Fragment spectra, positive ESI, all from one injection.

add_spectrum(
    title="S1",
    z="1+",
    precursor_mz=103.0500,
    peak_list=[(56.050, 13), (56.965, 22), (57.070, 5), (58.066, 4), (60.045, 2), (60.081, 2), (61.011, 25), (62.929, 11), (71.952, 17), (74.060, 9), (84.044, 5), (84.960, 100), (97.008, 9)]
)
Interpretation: Tentative composition C3H7N2O2+. Some main peaks are unassigned, so the spectrum may be mixed. Observed at 1.0 min.

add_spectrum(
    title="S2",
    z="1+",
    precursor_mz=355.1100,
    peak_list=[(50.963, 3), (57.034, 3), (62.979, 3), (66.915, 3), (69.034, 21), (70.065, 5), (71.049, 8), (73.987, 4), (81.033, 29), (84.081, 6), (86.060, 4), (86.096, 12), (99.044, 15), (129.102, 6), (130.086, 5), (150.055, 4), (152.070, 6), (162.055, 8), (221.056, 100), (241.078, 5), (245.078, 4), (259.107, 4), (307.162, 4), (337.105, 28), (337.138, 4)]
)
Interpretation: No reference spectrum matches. Formula candidates: C13H20N2NaO8+ 0.14. Small ions: 129.102 C6H13N2O+, 99.044 C5H7O2+, 86.096 C5H12N+, 84.081 C5H10N+, 81.033 C5H5O+, 71.049 C4H7O+, 70.065 C4H8N+, 69.034 C4H5O+. Observed at 1.0 min.

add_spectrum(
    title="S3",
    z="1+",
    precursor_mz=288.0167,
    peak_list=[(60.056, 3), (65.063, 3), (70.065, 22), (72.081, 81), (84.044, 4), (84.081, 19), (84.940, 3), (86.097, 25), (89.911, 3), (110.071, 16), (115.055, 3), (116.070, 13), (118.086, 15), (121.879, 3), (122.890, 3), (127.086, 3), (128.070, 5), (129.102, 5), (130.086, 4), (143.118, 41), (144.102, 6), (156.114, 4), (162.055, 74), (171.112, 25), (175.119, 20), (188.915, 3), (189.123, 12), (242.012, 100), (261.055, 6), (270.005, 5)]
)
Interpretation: Composition C10H10NO7S+; not identified further. This scan alone may not settle the call. Observed at 1.0 min.

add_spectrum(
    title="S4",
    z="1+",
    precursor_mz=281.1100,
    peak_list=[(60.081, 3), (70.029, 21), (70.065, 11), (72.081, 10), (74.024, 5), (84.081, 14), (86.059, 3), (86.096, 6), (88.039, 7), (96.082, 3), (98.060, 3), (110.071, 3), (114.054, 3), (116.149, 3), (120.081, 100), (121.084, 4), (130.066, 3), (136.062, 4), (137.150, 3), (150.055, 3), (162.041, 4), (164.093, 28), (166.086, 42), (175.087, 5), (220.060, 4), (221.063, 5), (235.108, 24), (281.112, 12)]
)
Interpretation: [M+H]+ of C13H16N2O5; a weak lead is Asp-Phe, NC(CC(=O)O)C(=O)NC(Cc1ccccc1)C(=O)O or something close to it. Estimated probability 0.63. Observed at 1.0 min.
Possible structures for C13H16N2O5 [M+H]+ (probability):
  0.36 Asp-Phe, NC(CC(=O)O)C(=O)NC(Cc1ccccc1)C(=O)O
  0.04 H-phe-asp-oh, NC(Cc1ccccc1)C(=O)NC(CC(=O)O)C(=O)O
  0.60 not listed
Peak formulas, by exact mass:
  70.029 C3H4NO+
  70.065 C4H8N+
  72.081 C4H10N+
  74.024 C2H4NO2+
  84.081 C5H10N+ loss of C8H7NO5
  86.096 C5H12N+ loss of C8H5NO5
  88.039 C3H6NO2+ loss of C10H11NO3
  120.081 C8H10N+ loss of C5H7NO5
  164.093 C9H12N2O+•
  166.086 C9H12NO2+ loss of C4H5NO3
  175.087 C10H11N2O+ loss of C3H6O4
  235.108 C12H15N2O3+ loss of CH2O2
  281.112 precursor

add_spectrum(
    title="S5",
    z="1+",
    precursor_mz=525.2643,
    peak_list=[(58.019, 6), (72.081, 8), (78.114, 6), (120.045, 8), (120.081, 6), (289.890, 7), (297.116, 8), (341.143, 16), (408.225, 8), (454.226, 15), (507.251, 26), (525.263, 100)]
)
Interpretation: Tentative composition C21H38N6NaO8+. Another ion of the same compound would help confirm this. Estimated probability 0.72. Observed at 1.0 min.
Peak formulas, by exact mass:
  72.081 C4H10N+
  120.045 C7H6NO+
  120.081 C8H10N+
  408.225 C19H30N5O5+ loss of C2H8NNaO3
  454.226 C18H33N5NaO7+ loss of C3H5NO
  525.263 precursor

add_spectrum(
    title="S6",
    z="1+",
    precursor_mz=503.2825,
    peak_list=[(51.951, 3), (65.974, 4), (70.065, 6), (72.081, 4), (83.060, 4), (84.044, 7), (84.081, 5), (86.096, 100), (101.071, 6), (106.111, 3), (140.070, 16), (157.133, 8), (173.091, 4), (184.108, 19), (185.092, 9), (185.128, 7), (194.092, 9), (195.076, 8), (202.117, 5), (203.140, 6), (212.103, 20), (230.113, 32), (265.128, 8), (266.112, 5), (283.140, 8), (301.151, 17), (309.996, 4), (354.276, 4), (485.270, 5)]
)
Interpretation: C21H39N6O8+; most likely C21H38N6O8 as [M+H]+. No structure assigned. This scan alone may not settle the call. Estimated probability 0.72. Observed at 1.0 min.
Peak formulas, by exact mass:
  70.065 C4H8N+
  83.060 C4H7N2+
  84.044 C4H6NO+
  84.081 C5H10N+
  86.096 C5H12N+
  101.071 C4H9N2O+
  140.070 C7H10NO2+
  157.133 C8H17N2O+
  184.108 C8H14N3O2+
  185.092 C8H13N2O3+
  185.128 C9H17N2O2+
  194.092 C9H12N3O2+
  195.076 C9H11N2O3+
  212.103 C9H14N3O3+
  230.113 C9H16N3O4+
  283.140 C12H19N4O4+
  301.151 C12H21N4O5+
  354.276 C19H36N3O3+ loss of C2H3N3O5
  485.270 C21H37N6O7+ loss of H2O

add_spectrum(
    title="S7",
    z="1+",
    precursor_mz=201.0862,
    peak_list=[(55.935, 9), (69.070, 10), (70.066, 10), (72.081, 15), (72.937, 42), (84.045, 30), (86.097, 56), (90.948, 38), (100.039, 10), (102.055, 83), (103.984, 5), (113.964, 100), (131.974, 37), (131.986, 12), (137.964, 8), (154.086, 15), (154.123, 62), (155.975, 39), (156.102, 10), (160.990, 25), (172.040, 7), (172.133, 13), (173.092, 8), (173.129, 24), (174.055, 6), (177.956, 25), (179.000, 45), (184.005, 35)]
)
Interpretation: Tentative composition C8H13N2O4+. This spectrum alone may not be enough to confirm it. Some main peaks are unassigned, so the spectrum may be mixed. Observed at 1.1 min.

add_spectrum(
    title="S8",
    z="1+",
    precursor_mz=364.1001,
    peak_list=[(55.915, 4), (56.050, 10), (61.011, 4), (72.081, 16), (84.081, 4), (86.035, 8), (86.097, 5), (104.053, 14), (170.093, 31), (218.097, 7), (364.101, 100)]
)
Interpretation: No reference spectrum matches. No formula scored well. Small ions: 86.097 C5H12N+, 84.081 C5H10N+, 72.081 C4H10N+, 56.050 C3H6N+. Observed at 1.1 min.

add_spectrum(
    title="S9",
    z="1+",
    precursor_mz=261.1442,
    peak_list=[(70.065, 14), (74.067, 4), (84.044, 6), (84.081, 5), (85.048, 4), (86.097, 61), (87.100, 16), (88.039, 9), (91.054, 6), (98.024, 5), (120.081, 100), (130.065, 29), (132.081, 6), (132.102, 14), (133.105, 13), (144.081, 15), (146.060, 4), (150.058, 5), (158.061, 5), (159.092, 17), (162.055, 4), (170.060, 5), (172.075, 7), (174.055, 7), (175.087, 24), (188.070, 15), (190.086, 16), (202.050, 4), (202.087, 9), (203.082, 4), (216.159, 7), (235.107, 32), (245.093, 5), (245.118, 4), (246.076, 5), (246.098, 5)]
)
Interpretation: Tentative composition C11H21N2O5+. Class: Carboxylic acids and derivatives. Estimated probability 0.53. Observed at 1.1 min.
Peak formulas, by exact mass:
  70.065 C4H8N+ loss of C7H13NO5
  84.044 C4H6NO+ loss of C7H15NO4
  84.081 C5H10N+ loss of C6H11NO5
  86.097 C5H12N+ loss of C6H9NO5
  88.039 C3H6NO2+ loss of C8H15NO3
  91.054 C7H7+ loss of C4H14N2O5
  98.024 C4H4NO2+ loss of C7H17NO3
  120.081 C8H10N+ loss of C3H11NO5
  130.065 C9H8N+ loss of C2H13NO5
  132.081 C9H10N+ loss of C2H11NO5
  132.102 C6H14NO2+ loss of C5H7NO3
  144.081 C10H10N+ loss of CH11NO5
  146.060 C9H8NO+ loss of C2H13NO4
  158.061 C10H8NO+ loss of CH13NO4
  159.092 C10H11N2+ loss of CH10O5
  162.055 C9H8NO2+ loss of C2H13NO3
  172.075 C11H10NO+ loss of H11NO4
  175.087 C10H11N2O+ loss of CH10O4
  190.086 C11H12NO2+ loss of H9NO3

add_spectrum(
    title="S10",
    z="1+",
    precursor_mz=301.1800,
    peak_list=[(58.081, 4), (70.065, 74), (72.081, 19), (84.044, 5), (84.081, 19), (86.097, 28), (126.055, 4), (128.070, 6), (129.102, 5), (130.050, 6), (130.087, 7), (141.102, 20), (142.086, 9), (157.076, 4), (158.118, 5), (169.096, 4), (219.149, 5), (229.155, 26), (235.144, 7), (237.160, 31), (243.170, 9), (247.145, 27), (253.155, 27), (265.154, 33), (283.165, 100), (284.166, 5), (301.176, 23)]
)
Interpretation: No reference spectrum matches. No formula scored well. Small ions: 141.102 C7H13N2O+, 86.097 C5H12N+, 84.081 C5H10N+, 72.081 C4H10N+, 70.065 C4H8N+. Observed at 1.1 min.

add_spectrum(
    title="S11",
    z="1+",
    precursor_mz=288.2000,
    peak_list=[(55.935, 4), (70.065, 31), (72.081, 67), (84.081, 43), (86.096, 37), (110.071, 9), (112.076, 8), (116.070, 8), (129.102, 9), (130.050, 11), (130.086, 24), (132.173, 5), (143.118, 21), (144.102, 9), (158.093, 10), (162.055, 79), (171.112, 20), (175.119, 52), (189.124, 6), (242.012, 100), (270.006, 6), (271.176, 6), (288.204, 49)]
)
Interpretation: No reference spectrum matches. No formula scored well. Small ions: 130.086 C6H12NO2+, 116.070 C5H10NO2+, 112.076 C6H10NO+, 86.096 C5H12N+, 84.081 C5H10N+, 72.081 C4H10N+, 70.065 C4H8N+. Observed at 1.1 min.

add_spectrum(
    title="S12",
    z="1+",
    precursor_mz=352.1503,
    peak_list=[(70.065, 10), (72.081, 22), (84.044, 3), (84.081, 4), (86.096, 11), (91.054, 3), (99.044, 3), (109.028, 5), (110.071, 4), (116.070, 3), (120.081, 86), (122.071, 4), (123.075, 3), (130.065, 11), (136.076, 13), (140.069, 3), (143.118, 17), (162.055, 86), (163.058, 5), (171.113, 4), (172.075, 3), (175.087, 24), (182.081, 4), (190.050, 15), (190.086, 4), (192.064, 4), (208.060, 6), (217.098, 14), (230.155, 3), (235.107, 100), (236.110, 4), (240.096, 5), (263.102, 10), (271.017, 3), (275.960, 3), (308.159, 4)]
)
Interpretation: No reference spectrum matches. Formula candidates: C16H22N3O6+ 0.35. Small ions: 143.118 C7H15N2O+, 136.076 C8H10NO+, 130.065 C9H8N+, 120.081 C8H10N+, 86.096 C5H12N+, 72.081 C4H10N+, 70.065 C4H8N+. Observed at 1.1 min.

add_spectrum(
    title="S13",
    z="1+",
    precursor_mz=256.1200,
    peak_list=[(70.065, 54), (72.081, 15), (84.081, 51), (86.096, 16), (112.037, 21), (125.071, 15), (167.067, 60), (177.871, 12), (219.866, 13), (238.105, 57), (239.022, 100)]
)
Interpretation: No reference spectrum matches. No formula scored well. Small ions: 125.071 C6H9N2O+, 86.096 C5H12N+, 84.081 C5H10N+, 72.081 C4H10N+, 70.065 C4H8N+. Observed at 1.1 min.

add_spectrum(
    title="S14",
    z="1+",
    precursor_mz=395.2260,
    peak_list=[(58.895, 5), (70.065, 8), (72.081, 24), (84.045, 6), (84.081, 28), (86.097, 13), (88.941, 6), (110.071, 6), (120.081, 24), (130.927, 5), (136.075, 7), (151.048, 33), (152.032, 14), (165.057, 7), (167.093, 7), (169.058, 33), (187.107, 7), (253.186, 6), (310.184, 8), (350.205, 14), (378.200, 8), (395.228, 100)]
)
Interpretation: C17H32N4NaO5+; most likely C17H32N4O5 as [M+Na]+. No structure assigned. Estimated probability 0.90. Observed at 1.1 min.
Peak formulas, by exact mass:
  70.065 C4H8N+
  72.081 C4H10N+
  84.045 C4H6NO+
  84.081 C5H10N+
  86.097 C5H12N+
  110.071 C5H8N3+
  120.081 C8H10N+
  136.075 C8H10NO+
  151.048 C5H8N2NaO2+
  152.032 C5H7NNaO3+
  165.057 C12H7N+•
  167.093 C7H11N4O+
  169.058 C5H10N2NaO3+
  187.107 C8H15N2O3+
  253.186 C9H25N4O4+ loss of C8H7NaO
  350.205 C16H29N3NaO4+ loss of CH3NO
  378.200 C17H29N3NaO5+ loss of NH3
  395.228 precursor

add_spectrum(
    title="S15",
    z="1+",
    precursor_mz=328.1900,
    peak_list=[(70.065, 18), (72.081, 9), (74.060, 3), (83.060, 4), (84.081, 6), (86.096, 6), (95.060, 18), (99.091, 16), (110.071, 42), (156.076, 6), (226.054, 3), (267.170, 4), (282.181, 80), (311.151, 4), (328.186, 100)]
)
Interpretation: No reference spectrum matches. No formula scored well. Small ions: 110.071 C5H8N3+, 99.091 C5H11N2+, 95.060 C5H7N2+, 86.096 C5H12N+, 84.081 C5H10N+, 72.081 C4H10N+, 70.065 C4H8N+. Observed at 1.2 min.

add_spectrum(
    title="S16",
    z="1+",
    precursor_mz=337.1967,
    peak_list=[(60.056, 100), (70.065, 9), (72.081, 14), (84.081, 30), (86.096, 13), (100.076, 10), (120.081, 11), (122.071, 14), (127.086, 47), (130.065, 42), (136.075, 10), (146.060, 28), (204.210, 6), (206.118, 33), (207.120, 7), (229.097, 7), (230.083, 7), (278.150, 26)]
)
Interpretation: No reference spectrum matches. No formula scored well. Small ions: 136.075 C8H10NO+, 130.065 C9H8N+, 127.086 C6H11N2O+, 122.071 C6H8N3+, 120.081 C8H10N+, 100.076 C5H10NO+, 86.096 C5H12N+, 84.081 C5H10N+, 72.081 C4H10N+, 70.065 C4H8N+. Observed at 1.2 min.

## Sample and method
Sample origin: Homo sapiens
Instrument: Q Exactive
Preparation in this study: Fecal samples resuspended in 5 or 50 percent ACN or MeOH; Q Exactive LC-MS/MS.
This injection: extract: 50% methanol; material: feces
Data set: Fecal characterization test dataset
